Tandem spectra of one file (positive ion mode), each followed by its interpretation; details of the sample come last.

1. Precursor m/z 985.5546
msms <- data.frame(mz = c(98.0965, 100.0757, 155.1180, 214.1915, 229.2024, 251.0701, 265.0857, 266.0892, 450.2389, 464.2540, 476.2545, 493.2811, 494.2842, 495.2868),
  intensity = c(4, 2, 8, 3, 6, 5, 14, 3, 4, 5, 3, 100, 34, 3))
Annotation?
Tentative composition C56H73N8O8+. (p = 0.62). It comes off at 2.1 min.

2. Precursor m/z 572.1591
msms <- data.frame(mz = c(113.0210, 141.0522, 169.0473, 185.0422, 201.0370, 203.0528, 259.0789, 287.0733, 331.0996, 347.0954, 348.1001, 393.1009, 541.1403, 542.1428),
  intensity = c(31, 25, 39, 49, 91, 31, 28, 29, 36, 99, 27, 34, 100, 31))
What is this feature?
Peaks explained: 347.0954 C12H20NaO10+, 201.0370 C6H10NaO6+, 185.0422 C6H10NaO5+, 169.0473 C6H10NaO4+. Tentative composition C22H31NNaO15+. (p = 0.64). It comes off at 2.1 min.

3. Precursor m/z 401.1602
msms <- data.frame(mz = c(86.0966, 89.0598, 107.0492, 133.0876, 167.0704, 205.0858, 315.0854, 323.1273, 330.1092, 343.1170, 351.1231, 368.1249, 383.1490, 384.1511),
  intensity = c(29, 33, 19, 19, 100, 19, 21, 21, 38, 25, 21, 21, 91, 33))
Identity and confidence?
Precursor loses H2O to 383.1490. Fragments with one fitting formula: 107.0492 C7H7O+, 89.0598 C4H9O2+, 86.0966 C5H12N+. It comes off at 2.1 min.

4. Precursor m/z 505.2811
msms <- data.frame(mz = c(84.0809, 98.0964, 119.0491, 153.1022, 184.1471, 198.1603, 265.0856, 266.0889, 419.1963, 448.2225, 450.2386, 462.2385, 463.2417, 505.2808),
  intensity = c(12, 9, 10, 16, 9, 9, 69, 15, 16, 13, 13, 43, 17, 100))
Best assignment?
Tentative composition C29H37N4O4+. (p = 0.59). It comes off at 2.1 min.

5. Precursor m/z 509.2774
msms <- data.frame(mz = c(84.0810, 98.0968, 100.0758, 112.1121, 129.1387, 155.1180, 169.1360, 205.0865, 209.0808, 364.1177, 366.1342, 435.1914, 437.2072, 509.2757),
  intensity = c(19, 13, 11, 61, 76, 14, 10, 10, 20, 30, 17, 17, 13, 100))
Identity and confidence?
Ion C28H37N4O5+, likely [M+H]+ of C28H36N4O5; structure open. This scan alone may not settle the call. (p = 0.87). It comes off at 2.2 min.

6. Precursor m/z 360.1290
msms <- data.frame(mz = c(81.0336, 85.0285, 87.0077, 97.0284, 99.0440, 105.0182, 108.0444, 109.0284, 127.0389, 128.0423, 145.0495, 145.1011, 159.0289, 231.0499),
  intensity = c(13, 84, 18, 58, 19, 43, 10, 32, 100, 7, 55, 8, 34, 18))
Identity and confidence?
Main product ions: 145.0495 C6H9O4+, 127.0389 C6H7O3+, 97.0284 C5H5O2+, 85.0285 C4H5O2+. Likely O=C(O)CC(=O)OCC1OC(Oc2ccccc2)C(O)C(O)C1O or a close isomer (C15H18O9, [M+NH4]+). (p = 0.72). It comes off at 2.2 min.
Ranked candidates for C15H18O9 [M+NH4]+: O=C(O)CC(=O)OCC1OC(Oc2ccccc2)C(O)C(O)C1O 0.72; other 0.28

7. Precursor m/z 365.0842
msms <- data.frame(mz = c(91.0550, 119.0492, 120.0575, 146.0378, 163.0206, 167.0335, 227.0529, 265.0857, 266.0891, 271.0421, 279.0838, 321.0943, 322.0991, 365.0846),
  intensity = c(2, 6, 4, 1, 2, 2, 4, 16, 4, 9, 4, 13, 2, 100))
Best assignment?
Precursor loses CO2 to 321.0943, C3H2O3 to 279.0838. Fragment formulas: 321.0943 C14H18NaO7+, 271.0421 C9H12NaO8+. The ion is C15H18NaO9+. (p = 0.95). It comes off at 2.2 min.

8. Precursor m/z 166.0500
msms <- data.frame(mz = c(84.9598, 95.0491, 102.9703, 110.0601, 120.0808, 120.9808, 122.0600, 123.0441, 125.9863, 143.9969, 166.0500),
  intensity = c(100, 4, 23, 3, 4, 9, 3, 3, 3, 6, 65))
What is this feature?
The ion is C8H8NO3+. Possibly formed in the source. Much of the strong signal is not assigned to this ion. It comes off at 2.2 min.

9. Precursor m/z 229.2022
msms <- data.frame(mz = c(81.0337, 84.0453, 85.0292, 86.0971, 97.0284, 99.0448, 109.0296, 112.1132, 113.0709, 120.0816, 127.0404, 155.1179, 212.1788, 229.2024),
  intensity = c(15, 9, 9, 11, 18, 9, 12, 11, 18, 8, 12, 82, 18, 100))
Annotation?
Fragments: 155.1179 C8H15N2O+, 113.0709 C5H9N2O+, 86.0971 C5H12N+, 81.0337 C5H5O+. Ion C11H25N4O+, likely [M+H]+ of C11H24N4O; structure open. (p = 0.88). It comes off at 2.2 min.
Ranked candidates for C11H24N4O [M+H]+: N-(3-aminopropyl)-N'-(3-isocyanatopropyl)butane-1,4-diamine, NCCCNCCCCNCCCN=C=O 0.15; NCCCNCCCCN1CCCNC1=O (in silico) 0.12; O=C1NCCCNCCCCNCCCN1 (in silico) 0.03; other 0.70

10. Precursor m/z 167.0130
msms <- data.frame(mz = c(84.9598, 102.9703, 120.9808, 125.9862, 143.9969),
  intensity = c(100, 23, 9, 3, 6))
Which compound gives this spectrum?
Reads as inorganic or metal-containing ion. (p = 0.80). It comes off at 2.2 min.

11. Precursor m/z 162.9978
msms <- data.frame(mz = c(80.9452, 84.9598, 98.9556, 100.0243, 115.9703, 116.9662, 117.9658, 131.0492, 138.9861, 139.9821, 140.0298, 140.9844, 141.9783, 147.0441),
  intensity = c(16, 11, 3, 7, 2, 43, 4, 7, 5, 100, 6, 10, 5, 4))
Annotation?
Reads as inorganic or metal-containing ion. (p = 0.80). It comes off at 2.2 min.

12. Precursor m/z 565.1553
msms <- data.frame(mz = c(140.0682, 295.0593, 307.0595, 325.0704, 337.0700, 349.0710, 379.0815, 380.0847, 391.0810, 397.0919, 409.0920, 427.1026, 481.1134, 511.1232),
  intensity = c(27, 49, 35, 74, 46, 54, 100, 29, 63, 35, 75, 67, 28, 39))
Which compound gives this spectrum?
Precursor loses 3 H2O to 511.1232. Peaks explained: 427.1026 C22H19O9+, 325.0704 C18H13O6+, 295.0593 C17H11O5+. The ion is C26H29O14+. (p = 1.00). It comes off at 2.2 min.

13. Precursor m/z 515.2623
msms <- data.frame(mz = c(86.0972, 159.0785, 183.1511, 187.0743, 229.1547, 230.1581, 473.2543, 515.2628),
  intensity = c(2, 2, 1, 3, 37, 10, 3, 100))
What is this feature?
Ion C28H36N4NaO4+, likely [M+Na]+ of C28H36N4O4; structure open. This ion alone may not settle the call. (p = 0.83). It comes off at 2.3 min.

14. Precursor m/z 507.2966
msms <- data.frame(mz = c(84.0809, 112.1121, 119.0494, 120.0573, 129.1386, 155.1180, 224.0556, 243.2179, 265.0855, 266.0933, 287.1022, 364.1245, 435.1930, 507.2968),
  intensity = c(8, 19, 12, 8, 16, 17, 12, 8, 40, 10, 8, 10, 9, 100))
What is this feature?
Tentative composition C29H39N4O4+. This ion alone may not settle the call. (p = 0.60). It comes off at 2.3 min.

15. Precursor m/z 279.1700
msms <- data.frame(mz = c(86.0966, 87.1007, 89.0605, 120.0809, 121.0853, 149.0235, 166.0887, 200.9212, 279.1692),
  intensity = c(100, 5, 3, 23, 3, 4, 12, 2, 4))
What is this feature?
Fragment formulas: 149.0235 C8H5O3+, 120.0809 C8H10N+, 86.0966 C5H12N+. Tentatively H-Leu-Phe-OH, CC(C)CC(N)C(=O)NC(Cc1ccccc1)C(=O)O or a related isomer (C15H22N2O3, [M+H]+). Class: Carboxylic acids and derivatives. (p = 0.52). It comes off at 2.3 min.
Ranked candidates for C15H22N2O3 [M+H]+: H-Leu-Phe-OH, CC(C)CC(N)C(=O)NC(Cc1ccccc1)C(=O)O 0.52; H-Ile-Phe, CCC(C)C(N)C(=O)NC(Cc1ccccc1)C(=O)O 0.06; other 0.42

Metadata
Organism or sample type: Zea mays
Instrument: Q-Exactive
Preparation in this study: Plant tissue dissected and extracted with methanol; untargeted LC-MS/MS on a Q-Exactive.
Extract: methanol
Material: corn plant tissue
Treatment: untreated control
Study: Corn-Bacillus Interaction V
Accession: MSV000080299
